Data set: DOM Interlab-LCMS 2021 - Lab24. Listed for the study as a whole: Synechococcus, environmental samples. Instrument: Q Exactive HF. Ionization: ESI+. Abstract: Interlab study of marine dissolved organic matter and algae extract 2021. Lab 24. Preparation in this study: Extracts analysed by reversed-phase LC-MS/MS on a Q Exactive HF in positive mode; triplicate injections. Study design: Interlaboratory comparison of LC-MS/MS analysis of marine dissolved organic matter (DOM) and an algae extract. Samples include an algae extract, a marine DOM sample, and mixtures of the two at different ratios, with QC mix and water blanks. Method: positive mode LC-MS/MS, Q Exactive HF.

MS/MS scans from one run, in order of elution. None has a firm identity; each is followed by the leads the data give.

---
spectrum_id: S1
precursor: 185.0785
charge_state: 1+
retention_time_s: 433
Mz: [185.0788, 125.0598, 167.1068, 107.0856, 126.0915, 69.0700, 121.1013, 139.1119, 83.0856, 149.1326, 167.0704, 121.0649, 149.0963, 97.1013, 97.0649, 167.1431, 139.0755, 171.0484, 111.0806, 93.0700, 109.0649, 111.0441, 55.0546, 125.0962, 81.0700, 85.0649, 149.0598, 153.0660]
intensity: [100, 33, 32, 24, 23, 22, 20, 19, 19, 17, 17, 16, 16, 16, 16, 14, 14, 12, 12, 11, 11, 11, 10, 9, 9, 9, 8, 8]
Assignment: Low-mass fragments fit 153.0660 C7H9N2O2+, 111.0441 C6H7O2+, 85.0649 C5H9O+, 83.0856 C6H11+, 69.0700 C5H9+, 55.0546 C4H7+. Formula: undetermined. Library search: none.

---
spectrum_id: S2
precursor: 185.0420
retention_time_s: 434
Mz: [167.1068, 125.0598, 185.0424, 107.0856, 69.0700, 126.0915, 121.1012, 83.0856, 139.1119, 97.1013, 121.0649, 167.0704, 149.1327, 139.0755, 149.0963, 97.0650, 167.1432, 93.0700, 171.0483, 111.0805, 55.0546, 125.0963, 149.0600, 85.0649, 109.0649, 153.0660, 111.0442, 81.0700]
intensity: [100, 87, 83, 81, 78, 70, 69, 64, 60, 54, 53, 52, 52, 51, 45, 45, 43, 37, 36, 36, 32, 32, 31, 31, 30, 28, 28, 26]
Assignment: Low-mass fragments fit 85.0649 C5H9O+, 55.0546 C4H7+. Formula: undetermined. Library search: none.

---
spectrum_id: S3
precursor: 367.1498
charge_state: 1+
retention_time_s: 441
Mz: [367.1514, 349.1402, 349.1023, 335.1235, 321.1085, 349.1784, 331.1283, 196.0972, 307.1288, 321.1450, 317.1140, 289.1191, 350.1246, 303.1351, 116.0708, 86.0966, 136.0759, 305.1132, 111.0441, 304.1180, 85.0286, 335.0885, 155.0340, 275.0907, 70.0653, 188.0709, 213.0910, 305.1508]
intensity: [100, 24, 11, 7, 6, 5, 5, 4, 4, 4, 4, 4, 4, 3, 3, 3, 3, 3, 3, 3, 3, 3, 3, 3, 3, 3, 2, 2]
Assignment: C17H23N2O7+; most likely C17H22N2O7 as [M+H]+. No structure assigned. Estimated probability 0.78.
Annotated peaks: 70.0653 C4H8N+; 85.0286 C4H5O2+; 86.0966 C5H12N+; 111.0441 C6H7O2+; 116.0708 C5H10NO2+; 136.0759 C8H10NO+; 155.0340 C7H7O4+; 188.0709 C11H10NO2+; 196.0972 C10H14NO3+; 213.0910 C14H13O2+; 275.0907 C15H15O5+ loss of C2H8N2O2; 289.1191 C15H17N2O4+ loss of C2H6O3; 303.1351 C16H19N2O4+ loss of CH2O2 + H2O; 304.1180 C16H18NO5+ loss of CH5NO2; 305.1132 C15H17N2O5+ loss of C2H6O2; 307.1288 C15H19N2O5+ loss of C2H4O2; 317.1140 C16H17N2O5+ loss of CH6O2; 321.1085 C15H17N2O6+ loss of C2H6O; 321.1450 C16H21N2O5+ loss of CH2O2; 331.1283 C17H19N2O5+ loss of 2 H2O; 335.1235 C16H19N2O6+ loss of CH4O; 349.1402 C17H21N2O6+ loss of H2O; 350.1246 C17H20NO7+ loss of NH3; 367.1514 C17H23N2O7+ (precursor)

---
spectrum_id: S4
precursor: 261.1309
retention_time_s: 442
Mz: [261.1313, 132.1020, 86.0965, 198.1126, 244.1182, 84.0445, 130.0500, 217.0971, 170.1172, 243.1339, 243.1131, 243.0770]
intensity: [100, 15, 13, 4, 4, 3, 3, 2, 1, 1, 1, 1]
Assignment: Low-mass fragments fit 170.1172 C9H16NO2+, 132.1020 C6H14NO2+, 86.0965 C5H12N+, 84.0445 C4H6NO+. Often a marker: 86.0965 (leucine or isoleucine immonium), 84.0445 (glutamate or glutamine fragment); isomers are possible. Formula: undetermined. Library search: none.

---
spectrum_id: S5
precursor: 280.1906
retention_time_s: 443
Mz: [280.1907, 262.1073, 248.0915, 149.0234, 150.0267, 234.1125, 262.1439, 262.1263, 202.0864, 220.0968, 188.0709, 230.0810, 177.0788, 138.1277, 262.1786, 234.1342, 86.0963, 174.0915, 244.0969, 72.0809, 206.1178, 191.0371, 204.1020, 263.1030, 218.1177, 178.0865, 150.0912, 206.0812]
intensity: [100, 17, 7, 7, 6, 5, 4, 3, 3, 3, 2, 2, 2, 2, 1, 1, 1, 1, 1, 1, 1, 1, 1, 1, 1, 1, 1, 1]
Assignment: Ion formula probably C16H26NO3+. This spectrum alone may not be enough to confirm it.

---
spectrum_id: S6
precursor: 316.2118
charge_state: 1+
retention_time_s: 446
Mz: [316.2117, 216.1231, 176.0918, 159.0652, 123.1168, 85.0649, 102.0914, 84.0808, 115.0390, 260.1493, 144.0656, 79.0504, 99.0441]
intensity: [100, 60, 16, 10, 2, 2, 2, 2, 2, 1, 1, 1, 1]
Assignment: [M+H]+ of C16H29NO5; best candidate, uncertain: COC(=O)CCC(=O)OCCN1C(C)(C)CC(O)CC1(C)C. Estimated probability 0.66.
Annotated peaks: 159.0652 C7H11O4+; 176.0918 C7H14NO4+; 216.1231 C10H18NO4+; 316.2117 C16H30NO5+ (precursor)
Chance of each structure for C16H29NO5 [M+H]+: COC(=O)CCC(=O)OCCN1C(C)(C)CC(O)CC1(C)C 0.66; C=C(CC(=O)OC)OOCCN1C(C)(C)CC(O)CC1(C)C 0.06; COC(=O)CCC(=O)OCCN1C(C)(C)CCC(O)C1(C)C 0.03; other 0.25

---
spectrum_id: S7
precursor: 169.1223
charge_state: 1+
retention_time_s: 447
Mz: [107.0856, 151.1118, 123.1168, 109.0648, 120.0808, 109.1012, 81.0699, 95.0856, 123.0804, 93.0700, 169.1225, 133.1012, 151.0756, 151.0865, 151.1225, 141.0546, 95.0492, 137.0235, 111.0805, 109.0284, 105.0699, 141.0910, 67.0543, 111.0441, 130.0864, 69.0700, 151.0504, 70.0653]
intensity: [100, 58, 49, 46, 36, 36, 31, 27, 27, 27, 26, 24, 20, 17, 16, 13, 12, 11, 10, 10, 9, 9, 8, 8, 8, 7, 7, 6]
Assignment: Mass differences fit H2O to 151.1118, CH2O2 to 123.1168, C2H6O to 123.0804, C2H4O2 to 109.1012. Candidate ion formulas, none certain: C10H17O2+ (72% of fragment height). If C10H17O2+: assigned ions: 151.1118 C10H15O+, 141.0910 C8H13O2+, 133.1012 C10H13+, 123.1168 C9H15+, 123.0804 C8H11O+, 111.0805 C7H11O+, 111.0441 C6H7O2+, 109.1012 C8H13+, 109.0648 C7H9O+, 107.0856 C8H11+, 105.0699 C8H9+, 95.0856 C7H11+, 95.0492 C6H7O+, 93.0700 C7H9+, 81.0699 C6H9+, 69.0700 C5H9+, 67.0543 C5H7+. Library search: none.

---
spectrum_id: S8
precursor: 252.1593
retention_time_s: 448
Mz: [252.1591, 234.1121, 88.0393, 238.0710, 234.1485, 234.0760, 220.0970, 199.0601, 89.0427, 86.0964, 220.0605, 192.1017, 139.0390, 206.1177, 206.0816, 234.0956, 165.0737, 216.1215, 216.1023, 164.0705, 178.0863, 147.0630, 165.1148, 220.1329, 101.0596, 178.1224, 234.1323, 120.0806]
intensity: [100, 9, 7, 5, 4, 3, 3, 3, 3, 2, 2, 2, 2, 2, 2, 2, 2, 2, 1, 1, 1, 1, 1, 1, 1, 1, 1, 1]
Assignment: Ion formula probably C14H22NO3+.

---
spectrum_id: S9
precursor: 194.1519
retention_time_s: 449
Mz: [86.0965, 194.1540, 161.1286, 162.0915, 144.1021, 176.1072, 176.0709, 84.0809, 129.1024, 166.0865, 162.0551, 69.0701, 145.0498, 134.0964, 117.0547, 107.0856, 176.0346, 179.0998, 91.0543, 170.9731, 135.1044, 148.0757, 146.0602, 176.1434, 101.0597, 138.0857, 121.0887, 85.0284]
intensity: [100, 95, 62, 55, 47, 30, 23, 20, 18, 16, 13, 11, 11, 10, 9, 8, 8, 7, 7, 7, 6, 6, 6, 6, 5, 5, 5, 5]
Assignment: C12H20NO+; most likely C12H19NO as [M+H]+. No structure assigned.

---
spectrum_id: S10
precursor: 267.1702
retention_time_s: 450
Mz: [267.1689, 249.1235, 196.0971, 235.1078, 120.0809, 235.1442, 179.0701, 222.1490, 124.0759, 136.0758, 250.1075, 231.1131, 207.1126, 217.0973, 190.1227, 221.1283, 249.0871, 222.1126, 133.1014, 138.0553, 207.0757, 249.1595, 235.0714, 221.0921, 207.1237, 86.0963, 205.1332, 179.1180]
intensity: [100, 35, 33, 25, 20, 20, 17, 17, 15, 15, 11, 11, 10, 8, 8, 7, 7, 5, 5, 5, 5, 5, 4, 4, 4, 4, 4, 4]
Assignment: Mass differences fit CH4O to 235.1442, CH3NO to 222.1490, C2H7N to 222.1126, C2H6O to 221.1283. Low-mass fragments fit 138.0553 C7H8NO2+, 136.0758 C8H10NO+, 133.1014 C10H13+, 124.0759 C7H10NO+, 120.0809 C8H10N+, 86.0963 C5H12N+. Often a marker: 136.0758 (tyrosine immonium), 120.0809 (phenylalanine immonium); isomers are possible. Formula: undetermined. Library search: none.

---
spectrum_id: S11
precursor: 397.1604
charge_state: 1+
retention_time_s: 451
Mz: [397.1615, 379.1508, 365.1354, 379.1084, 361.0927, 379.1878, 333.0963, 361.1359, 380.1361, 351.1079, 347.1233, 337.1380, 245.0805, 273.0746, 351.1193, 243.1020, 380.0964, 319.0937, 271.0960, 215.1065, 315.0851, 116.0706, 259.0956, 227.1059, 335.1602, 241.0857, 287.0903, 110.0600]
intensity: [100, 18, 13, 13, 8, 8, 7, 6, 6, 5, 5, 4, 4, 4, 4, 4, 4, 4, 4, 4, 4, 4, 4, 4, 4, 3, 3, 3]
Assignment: Mass differences fit H2O to 379.1508, CH4O to 365.1354, C2H6O to 351.1193. Low-mass fragments fit 116.0706 C5H10NO2+, 110.0600 C6H8NO+. Formula: undetermined. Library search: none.

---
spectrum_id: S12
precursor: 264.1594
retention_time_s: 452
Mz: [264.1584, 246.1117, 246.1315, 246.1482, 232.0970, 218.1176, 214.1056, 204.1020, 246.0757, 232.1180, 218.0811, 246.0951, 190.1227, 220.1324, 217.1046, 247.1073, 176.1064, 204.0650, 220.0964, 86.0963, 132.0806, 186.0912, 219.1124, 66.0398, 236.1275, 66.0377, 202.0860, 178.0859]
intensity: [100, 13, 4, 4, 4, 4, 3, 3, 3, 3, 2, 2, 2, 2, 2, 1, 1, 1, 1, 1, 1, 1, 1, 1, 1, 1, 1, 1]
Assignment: C15H22NO3+; most likely C15H21NO3 as [M+H]+. No structure assigned.

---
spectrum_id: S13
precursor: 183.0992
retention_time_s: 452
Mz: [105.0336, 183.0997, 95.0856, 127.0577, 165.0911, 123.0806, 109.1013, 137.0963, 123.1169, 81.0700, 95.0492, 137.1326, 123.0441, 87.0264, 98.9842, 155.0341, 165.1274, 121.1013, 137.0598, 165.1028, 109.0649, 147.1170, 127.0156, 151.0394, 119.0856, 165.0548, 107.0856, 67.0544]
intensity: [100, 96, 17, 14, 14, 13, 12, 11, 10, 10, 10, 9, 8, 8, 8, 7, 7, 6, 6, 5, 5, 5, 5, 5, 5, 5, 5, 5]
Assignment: Low-mass fragments fit 137.0598 C8H9O2+, 123.0441 C7H7O2+, 109.0649 C7H9O+. Formula: undetermined. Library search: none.

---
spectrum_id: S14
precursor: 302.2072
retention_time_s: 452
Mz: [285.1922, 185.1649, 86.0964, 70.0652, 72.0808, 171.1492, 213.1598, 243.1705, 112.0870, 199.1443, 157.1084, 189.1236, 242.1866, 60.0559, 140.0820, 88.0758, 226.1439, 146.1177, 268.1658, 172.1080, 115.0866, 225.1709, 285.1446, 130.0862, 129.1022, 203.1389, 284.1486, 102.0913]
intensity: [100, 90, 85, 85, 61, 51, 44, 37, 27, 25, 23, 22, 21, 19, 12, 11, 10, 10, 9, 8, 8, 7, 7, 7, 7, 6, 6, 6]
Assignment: C14H28N3O4+; most likely C14H27N3O4 as [M+H]+. No structure assigned. A better scan would help confirm this. Estimated probability 0.91.
Annotated peaks: 70.0652 C4H8N+; 72.0808 C4H10N+; 86.0964 C5H12N+; 88.0758 C4H10NO+; 102.0913 C5H12NO+; 112.0870 C5H10N3+; 115.0866 C5H11N2O+; 129.1022 C6H13N2O+; 130.0862 C6H12NO2+; 140.0820 C6H10N3O+; 146.1177 C7H16NO2+; 171.1492 C9H19N2O+; 172.1080 C7H14N3O2+; 185.1649 C10H21N2O+; 189.1236 C8H17N2O3+; 199.1443 C10H19N2O2+; 203.1389 C9H19N2O3+ loss of C5H9NO; 213.1598 C11H21N2O2+ loss of C3H7NO2; 226.1439 C12H20NO3+ loss of C2H8N2O; 242.1866 C12H24N3O2+ loss of C2H4O2; 243.1705 C12H23N2O3+ loss of C2H5NO; 268.1658 C13H22N3O3+ loss of CH6O
Chance of each structure for C14H27N3O4 [M+H]+: Leu-Val-Ala, CC(C)CC(N)C(=O)NC(C(=O)NC(C)C(=O)O)C(C)C 0.06; Ile-Val-Ala, CCC(C)C(N)C(=O)NC(C(=O)NC(C)C(=O)O)C(C)C 0.03; Val-Leu-Ala, CC(C)CC(NC(=O)C(N)C(C)C)C(=O)NC(C)C(=O)O 0.03; other 0.88

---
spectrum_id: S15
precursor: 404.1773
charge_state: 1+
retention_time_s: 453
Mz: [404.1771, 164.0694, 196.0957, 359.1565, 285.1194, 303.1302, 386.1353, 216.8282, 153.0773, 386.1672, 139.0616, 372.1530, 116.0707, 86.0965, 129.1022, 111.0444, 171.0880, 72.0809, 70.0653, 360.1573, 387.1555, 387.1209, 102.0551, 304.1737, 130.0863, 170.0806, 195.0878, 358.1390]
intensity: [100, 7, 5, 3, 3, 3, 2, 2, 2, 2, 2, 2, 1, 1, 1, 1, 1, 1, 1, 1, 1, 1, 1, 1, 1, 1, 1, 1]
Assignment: Mass differences fit H2O to 386.1672, CH3NO to 359.1565. Low-mass fragments fit 171.0880 C6H11N4O2+, 153.0773 C6H9N4O+, 139.0616 C5H7N4O+, 130.0863 C6H12NO2+, 129.1022 C6H13N2O+, 116.0707 C5H10NO2+, 111.0444 C6H7O2+, 102.0551 C4H8NO2+, 86.0965 C5H12N+, 72.0809 C4H10N+, 70.0653 C4H8N+. Often a marker: 86.0965 (leucine or isoleucine immonium), 70.0653 (proline immonium); isomers are possible. Candidate ion formulas, none certain: C15H26N5O8+ (78% of fragment height). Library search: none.
